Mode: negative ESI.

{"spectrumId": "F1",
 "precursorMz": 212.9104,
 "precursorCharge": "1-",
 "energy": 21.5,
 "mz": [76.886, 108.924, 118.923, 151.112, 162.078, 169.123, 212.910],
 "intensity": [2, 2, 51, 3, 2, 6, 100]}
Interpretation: Reads as inorganic or metal-containing ion. A better scan would help confirm this. RT = 1419 s

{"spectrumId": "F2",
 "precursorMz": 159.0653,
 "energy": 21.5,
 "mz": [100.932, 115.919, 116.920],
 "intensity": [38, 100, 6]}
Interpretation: Reads as inorganic or metal-containing ion. The spectrum may be mixed. RT = 1419 s

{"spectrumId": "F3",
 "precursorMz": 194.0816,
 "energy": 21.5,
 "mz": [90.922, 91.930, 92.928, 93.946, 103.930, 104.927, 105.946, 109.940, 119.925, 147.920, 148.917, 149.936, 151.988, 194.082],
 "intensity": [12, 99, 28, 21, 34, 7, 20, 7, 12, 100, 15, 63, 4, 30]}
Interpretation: Reads as inorganic or metal-containing ion. The spectrum may be mixed. RT = 1419 s

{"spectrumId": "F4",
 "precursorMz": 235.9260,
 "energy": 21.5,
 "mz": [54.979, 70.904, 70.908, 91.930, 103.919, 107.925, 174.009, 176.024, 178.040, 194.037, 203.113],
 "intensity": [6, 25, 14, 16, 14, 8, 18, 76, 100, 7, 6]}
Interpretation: Reads as inorganic or metal-containing ion. A better scan would help confirm this. The spectrum may be mixed. RT = 1419 s

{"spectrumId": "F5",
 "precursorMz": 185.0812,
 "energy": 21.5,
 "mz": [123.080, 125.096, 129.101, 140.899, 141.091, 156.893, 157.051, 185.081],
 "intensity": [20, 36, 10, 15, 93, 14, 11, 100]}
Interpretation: Losses from the precursor: C2H4 to 157.051, CO2 to 141.091. RT = 1420 s

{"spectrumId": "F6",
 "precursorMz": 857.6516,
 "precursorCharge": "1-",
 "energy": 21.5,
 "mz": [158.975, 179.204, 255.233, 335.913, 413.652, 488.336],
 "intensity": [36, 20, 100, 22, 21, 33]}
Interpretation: Ion formula probably C52H89O9-. RT = 1420 s.
Annotated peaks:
m/z 255.233 C16H31O2-
Ranked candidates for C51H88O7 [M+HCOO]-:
16:0-Glc-Stigmasterol, CCCCCCCCCCCCCCCC(=O)OCC1OC(OC2CCC3(C)C(=CCC4C3CCC3(C)C(C(C)C=CC(CC)C(C)C)CCC43)C2)C(O)C(O)C1O, p=0.19
other, p=0.81

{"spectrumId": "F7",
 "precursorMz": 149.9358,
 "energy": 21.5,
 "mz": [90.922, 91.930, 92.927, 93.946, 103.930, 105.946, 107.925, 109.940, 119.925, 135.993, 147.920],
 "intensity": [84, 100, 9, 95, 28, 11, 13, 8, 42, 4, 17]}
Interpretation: Reads as inorganic or metal-containing ion. RT = 1420 s

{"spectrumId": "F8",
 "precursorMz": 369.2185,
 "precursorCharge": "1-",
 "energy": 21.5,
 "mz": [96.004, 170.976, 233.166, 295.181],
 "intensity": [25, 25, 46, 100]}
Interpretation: Ion formula probably C22H29N2O3-. RT = 1420 s.
Annotated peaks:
m/z 233.166 C14H21N2O- (loss of C8H8O2)
m/z 295.181 C19H23N2O- (loss of C3H6O2)

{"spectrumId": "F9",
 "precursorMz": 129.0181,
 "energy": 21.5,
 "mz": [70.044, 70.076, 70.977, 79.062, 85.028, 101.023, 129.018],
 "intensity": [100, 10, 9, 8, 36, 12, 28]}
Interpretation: Reads as inorganic or metal-containing ion. A better scan would help confirm this. The spectrum may be mixed. RT = 1421 s

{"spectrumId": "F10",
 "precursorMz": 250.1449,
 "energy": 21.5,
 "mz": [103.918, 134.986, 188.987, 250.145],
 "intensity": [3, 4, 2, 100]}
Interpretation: Reads as inorganic or metal-containing ion. A better scan would help confirm this. RT = 1421 s

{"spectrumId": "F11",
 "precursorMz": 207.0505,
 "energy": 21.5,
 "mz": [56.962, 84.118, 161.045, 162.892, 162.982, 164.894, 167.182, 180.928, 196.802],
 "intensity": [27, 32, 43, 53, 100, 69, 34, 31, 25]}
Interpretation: Reads as inorganic or metal-containing ion. A better scan would help confirm this. The spectrum may be mixed. RT = 1421 s

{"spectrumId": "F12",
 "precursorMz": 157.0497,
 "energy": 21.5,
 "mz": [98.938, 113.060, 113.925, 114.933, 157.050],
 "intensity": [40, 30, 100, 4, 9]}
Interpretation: Reads as inorganic or metal-containing ion. The spectrum may be mixed. RT = 1421 s

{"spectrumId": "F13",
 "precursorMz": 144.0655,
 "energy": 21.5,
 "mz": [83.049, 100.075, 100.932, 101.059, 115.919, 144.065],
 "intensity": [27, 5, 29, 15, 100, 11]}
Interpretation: Reads as inorganic or metal-containing ion. RT = 1421 s

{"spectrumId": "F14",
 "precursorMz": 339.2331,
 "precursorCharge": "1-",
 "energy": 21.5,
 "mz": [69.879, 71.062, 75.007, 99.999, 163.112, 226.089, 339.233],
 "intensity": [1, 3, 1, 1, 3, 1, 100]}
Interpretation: [M-H]- of C23H32O2; a weak lead is 2,2`-Methylenebis(6-tert-butyl-p-cresol), Cc1cc(Cc2cc(C)cc(C(C)(C)C)c2O)c(O)c(C(C)(C)C)c1 or something close to it. RT = 1422 s

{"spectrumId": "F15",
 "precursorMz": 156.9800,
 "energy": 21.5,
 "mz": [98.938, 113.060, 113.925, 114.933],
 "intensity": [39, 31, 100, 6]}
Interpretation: Reads as inorganic or metal-containing ion. The spectrum may be mixed. RT = 1422 s

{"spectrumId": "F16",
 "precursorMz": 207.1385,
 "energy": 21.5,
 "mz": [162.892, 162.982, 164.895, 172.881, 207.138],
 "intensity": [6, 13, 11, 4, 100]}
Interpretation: Reads as inorganic or metal-containing ion. The spectrum may be mixed. RT = 1422 s

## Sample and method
Sample origin: Solanum lycopersicum
Instrument: Thermo Q Exactive Plus Orbitrap
Preparation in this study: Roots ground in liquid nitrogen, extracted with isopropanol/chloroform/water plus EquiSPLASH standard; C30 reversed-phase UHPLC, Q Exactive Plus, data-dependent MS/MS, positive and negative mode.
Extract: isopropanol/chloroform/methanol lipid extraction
Material: roots
Method: C30 reversed phase, negative mode
Treatment: hypoxia (48 h waterlogging)
Strain: Moneymaker
Study: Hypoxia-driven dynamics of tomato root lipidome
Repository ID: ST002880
